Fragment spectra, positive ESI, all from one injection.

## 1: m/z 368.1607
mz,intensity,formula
70.0733,13,
74.0193,5,
157.0722,59,
158.0569,69,
159.0883,10,
175.0868,90,C10H11N2O+
176.0623,5,
185.0697,22,C11H9N2O+
186.0583,4,
203.0819,100,
Best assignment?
C20H22N3O4+; most likely C20H21N3O4 as [M+H]+. No structure assigned. Likely class: Carboxylic acids and derivatives. (p = 0.80). Observed at 1043 s.

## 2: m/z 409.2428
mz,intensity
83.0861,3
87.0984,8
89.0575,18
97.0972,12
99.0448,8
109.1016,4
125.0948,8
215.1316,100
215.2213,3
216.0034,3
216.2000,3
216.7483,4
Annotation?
Best ion formula, uncertain: C19H37O9+. This ion alone may not settle the call. Much of the strong signal is not assigned to this ion. Observed at 1046 s.

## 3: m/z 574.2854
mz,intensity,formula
74.0246,6,C2H4NO2+
81.0721,24,
84.0757,12,
87.0396,5,
99.0455,5,
102.0895,17,C5H12NO+
104.0521,12,
115.0389,3,
123.1143,28,C9H15+
159.0643,100,C7H11O4+
216.1237,31,C10H18NO4+
216.9512,2,
222.1676,5,C10H24NO4+
242.1401,26,
360.1687,23,
383.0129,3,
Best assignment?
Best ion formula, uncertain: C27H44NO12+. (p = 0.78). Observed at 1050 s.

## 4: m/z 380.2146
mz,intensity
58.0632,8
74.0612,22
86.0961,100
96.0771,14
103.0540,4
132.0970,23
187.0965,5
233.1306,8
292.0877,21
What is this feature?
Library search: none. No confident formula. By mass alone: 86.0961 C5H12N+, 74.0612 C3H8NO+, 58.0632 C3H8N+. Possible markers: 86.0961 (leucine or isoleucine immonium). Observed at 1056 s.

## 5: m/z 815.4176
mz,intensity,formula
84.0421,10,
86.0947,100,C5H12N+
105.0661,22,C3H9N2O2+
105.8722,59,
122.0944,68,C8H12N+
130.0451,28,
132.0974,79,
133.8514,17,
170.1155,8,C9H16NO2+
197.8316,11,
198.1197,55,
198.8926,4,
244.1121,7,
253.0766,10,
261.1432,19,
401.0361,4,
521.3952,19,
Best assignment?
Best ion formula, uncertain: C40H59N6O12+. This ion alone may not settle the call. (p = 0.66). Observed at 1059 s.

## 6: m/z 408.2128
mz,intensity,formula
84.0445,36,C4H6NO+
86.0602,5,C4H8NO+
86.0967,100,C5H12N+
105.0634,14,C3H9N2O2+
106.8833,2,
122.0946,36,C8H12N+
130.0489,18,C5H8NO3+
132.0971,17,
152.1068,26,C9H14NO+
170.1148,58,C9H16NO2+
198.1104,13,C10H16NO3+
241.1131,21,
244.1108,17,C18H14N+
261.1325,3,
Identity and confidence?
C20H30N3O6+; most likely C20H29N3O6 as [M+H]+. No structure assigned. (p = 0.75). Observed at 1062 s.

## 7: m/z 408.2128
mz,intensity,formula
69.0687,9,C5H9+
84.0420,16,C4H6NO+
86.0975,100,C5H12N+
102.0493,1,
105.0679,6,C8H9+
122.0910,3,
125.0631,10,
130.0483,23,C5H8NO3+
132.1010,10,C6H14NO2+
170.1154,9,C9H16NO2+
198.1124,18,C10H16NO3+
Identity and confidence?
C20H30N3O6+; most likely C20H29N3O6 as [M+H]+. No structure assigned. (p = 0.77). Observed at 1064 s.
Structure candidates for C20H29N3O6 [M+H]+, most likely first: CCC(C)C(NC(=O)CCC(N)C(=O)O)C(=O)NC(Cc1ccccc1)C(=O)O: 24%; none of these: 76%

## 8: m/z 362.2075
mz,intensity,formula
55.0550,17,C4H7+
70.0655,18,C4H8N+
72.0814,100,C4H10N+
105.0641,6,C3H9N2O2+
116.0704,6,C5H10NO2+
126.8367,2,
341.1098,5,
Annotation?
Best ion formula, uncertain: C19H28N3O4+. (p = 0.57). Observed at 1068 s.

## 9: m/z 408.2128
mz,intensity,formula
72.0745,6,
84.0418,11,
86.0573,9,
86.0965,100,C5H12N+
86.8641,3,
90.0570,2,
102.0558,4,C4H8NO2+
105.0723,2,
108.0067,1,
114.0557,1,
114.1069,2,
122.0986,12,
132.0999,11,C6H14NO2+
132.9031,1,
148.0582,9,C5H10NO4+
152.1037,10,C4H14N3O3+
198.1126,9,C10H16NO3+
244.1100,8,C18H14N+
261.1214,3,
Identity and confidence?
Best ion formula, uncertain: C20H30N3O6+. (p = 0.86). Observed at 1077 s.

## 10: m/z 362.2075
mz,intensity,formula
55.0514,28,
72.0812,100,C4H10N+
116.0689,47,C5H10NO2+
215.1374,3,
219.1474,14,C13H19N2O+
241.1127,7,
Which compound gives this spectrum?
Best ion formula, uncertain: C19H28N3O4+. (p = 0.57). Observed at 1081 s.

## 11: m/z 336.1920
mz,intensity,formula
57.0655,15,
85.0376,4,
86.0951,100,C5H12N+
122.1106,4,
132.1022,78,C6H14NO2+
143.1210,20,
169.0999,27,C13H13+
171.1060,10,
189.1263,5,C13H17O+
193.0896,3,
336.1890,5,precursor
What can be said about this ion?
C17H26N3O4+; most likely C17H25N3O4 as [M+H]+. No structure assigned. (p = 0.87). Observed at 1081 s.
Structure candidates for C17H25N3O4 [M+H]+, most likely first: CCc1ccc(NC(=O)NCC(=O)NC(CC(C)C)C(=O)O)cc1: 11%; Cc1ccc(NC(=O)NCC(=O)NC(CC(C)C)C(=O)O)cc1C: 4%; none of these: 85%

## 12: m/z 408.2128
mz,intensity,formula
84.0444,22,C4H6NO+
86.0585,13,C4H8NO+
86.0974,97,C5H12N+
86.8790,2,
105.0684,100,C8H9+
122.0937,2,
130.0488,55,C5H8NO3+
132.0995,40,C6H14NO2+
142.0404,7,
152.1129,6,
198.1133,53,
198.7859,9,
198.8295,4,
199.1158,5,
225.1272,4,C16H17O+
234.8082,2,
241.1193,16,
244.1128,72,C18H14N+
261.1263,18,C19H17O+
277.1026,5,C15H17O5+
392.7989,2,
Annotation?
C20H30N3O6+; most likely C20H29N3O6 as [M+H]+. No structure assigned. Likely class: Carboxylic acids and derivatives. (p = 0.77). Observed at 1087 s.

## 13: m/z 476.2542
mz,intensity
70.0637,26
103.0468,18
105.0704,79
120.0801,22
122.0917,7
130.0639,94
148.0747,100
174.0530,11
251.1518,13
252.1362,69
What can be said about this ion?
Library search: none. Formula candidates: C28H34N3O4+ 0.10. By mass alone: 70.0637 C4H8N+. Possible markers: 70.0637 (proline immonium). Observed at 1092 s.

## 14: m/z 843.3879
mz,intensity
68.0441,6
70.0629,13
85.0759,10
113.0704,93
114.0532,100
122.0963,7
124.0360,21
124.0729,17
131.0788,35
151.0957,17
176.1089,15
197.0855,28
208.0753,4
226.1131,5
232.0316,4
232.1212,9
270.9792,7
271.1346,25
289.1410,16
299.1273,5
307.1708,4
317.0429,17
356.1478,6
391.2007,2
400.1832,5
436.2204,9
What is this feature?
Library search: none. No confident formula. By mass alone: 131.0788 C5H11N2O2+, 122.0963 C8H12N+, 85.0759 C4H9N2+, 70.0629 C4H8N+. Observed at 1094 s.

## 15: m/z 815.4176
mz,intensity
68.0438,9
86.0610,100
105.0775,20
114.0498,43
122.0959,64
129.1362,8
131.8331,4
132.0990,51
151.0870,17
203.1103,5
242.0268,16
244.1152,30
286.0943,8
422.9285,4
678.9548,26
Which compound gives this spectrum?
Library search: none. No confident formula. By mass alone: 129.1362 C7H17N2+, 86.0610 C4H8NO+. Observed at 1095 s.

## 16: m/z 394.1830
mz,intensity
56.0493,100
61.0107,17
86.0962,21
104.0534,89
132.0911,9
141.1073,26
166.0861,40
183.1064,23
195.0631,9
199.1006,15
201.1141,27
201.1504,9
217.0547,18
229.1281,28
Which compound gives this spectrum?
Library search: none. No confident formula. By mass alone: 86.0962 C5H12N+, 56.0493 C3H6N+. Possible markers: 86.0962 (leucine or isoleucine immonium). Observed at 1104 s.

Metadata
Organism or sample type: Streptomyces sp.
Instrument: 6530A Q-TOF LC/MS
Preparation in this study: Bacterial extracts at 300 ng/uL, 2 uL injection, reverse phase C18 LC, positive electrospray ionization on an Agilent 6530A Q-TOF.
Latitude and longitude as deposited: 18.06 N, 89.48 W
Strain: KL118A
Data set: Mexican Actinobacterial Isolates
Repository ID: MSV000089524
